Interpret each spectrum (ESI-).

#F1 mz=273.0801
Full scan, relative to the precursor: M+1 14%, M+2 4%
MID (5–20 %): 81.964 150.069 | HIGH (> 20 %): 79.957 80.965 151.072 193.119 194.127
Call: Ion C12H17O5S-, likely [M-H]- of C12H18O5S; structure open. Class: Organic sulfuric acids and derivatives. A better scan would help confirm this. Confidence 0.93. Retention time: 50 s. Energy setting: 35.
Peak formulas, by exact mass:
  m/z 80.965 HO3S-
  m/z 150.069 C9H10O2-•
Possible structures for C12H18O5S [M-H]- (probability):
  0.08 [4-hydroxy-3,5-di(propan-2-yl)phenyl] hydrogen sulfate, CC(C)c1cc(OS(=O)(=O)O)cc(C(C)C)c1O
  0.05 CC(C)c1cc(OS(=O)(=O)O)c(C(C)C)cc1O (in silico)
  0.87 none of these

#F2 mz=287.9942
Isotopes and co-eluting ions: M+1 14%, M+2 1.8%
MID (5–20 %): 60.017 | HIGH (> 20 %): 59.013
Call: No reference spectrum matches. Formula candidates: C8H8N3O5P2- (62% of fragment height). Small ions: 59.013 C2H3O2-. Retention time: 50 s. Energy setting: 35.

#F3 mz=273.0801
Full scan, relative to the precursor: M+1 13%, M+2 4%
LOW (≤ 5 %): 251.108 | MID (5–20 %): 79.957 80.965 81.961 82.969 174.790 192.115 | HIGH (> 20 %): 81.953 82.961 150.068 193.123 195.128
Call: Ion formula C12H17O5S-; adduct and structure open. A better scan would help confirm this. Much of the strong signal is not assigned to this ion. Retention time: 50 s. Energy setting: 35.

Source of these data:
Sample origin: Homo sapiens
Acquired on: Thermo Orbitrap Fusion Lumos Tribrid
Study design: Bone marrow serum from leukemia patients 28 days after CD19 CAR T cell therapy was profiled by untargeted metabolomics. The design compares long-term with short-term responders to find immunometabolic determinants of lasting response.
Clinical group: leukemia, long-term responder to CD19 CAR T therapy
Treatment: CD19 CAR T cell therapy
Method: HILIC negative
Time: day 28 after CAR T infusion
Material: bone marrow serum
Data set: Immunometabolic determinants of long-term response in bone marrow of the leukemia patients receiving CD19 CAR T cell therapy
